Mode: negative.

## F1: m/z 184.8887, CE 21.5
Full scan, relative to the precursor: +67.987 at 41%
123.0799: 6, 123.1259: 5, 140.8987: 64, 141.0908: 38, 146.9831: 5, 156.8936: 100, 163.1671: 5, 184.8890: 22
Mass differences fit CO to 156.8936, CO2 to 140.8987. Retention 37.7 min.

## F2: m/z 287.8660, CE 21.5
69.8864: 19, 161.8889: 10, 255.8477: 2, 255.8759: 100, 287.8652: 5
Likely inorganic or metal-containing ion. A better scan would help confirm this. Retention 37.7 min.

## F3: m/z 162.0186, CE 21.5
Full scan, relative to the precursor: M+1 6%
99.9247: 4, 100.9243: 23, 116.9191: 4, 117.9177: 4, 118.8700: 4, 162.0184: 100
Likely inorganic or metal-containing ion. Retention 37.8 min.

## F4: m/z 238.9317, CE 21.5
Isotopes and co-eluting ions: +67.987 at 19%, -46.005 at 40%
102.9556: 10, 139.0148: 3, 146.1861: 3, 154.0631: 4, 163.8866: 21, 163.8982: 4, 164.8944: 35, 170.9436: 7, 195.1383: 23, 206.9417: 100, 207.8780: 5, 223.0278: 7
Likely inorganic or metal-containing ion. Retention 37.7 min.

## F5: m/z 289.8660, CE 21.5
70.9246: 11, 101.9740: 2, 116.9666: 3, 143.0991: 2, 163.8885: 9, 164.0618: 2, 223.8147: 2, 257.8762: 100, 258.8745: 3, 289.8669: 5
Likely inorganic or metal-containing ion. A better scan would help confirm this. Retention 37.7 min.

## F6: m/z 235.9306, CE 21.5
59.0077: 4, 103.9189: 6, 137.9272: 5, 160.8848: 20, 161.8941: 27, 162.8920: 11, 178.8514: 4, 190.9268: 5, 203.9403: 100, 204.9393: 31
Likely inorganic or metal-containing ion. Retention 37.7 min.

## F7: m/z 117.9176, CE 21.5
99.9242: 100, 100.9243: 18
Likely inorganic or metal-containing ion. A better scan would help confirm this. The spectrum may be mixed. Retention 37.7 min.

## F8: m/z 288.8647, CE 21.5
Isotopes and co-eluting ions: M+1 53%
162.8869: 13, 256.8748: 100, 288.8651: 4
Likely inorganic or metal-containing ion. Retention 37.7 min.

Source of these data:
Sample origin: Solanum lycopersicum
Instrument: Thermo Q Exactive Plus Orbitrap
Run details: material: roots; extract: isopropanol/chloroform/methanol lipid extraction; method: C30 reversed phase, negative mode; strain: Moneymaker; treatment: control (no waterlogging); chromatography: Reversed phase; Thermo Accucore C30 (150 x 2.1mm,2.6um)
Dataset: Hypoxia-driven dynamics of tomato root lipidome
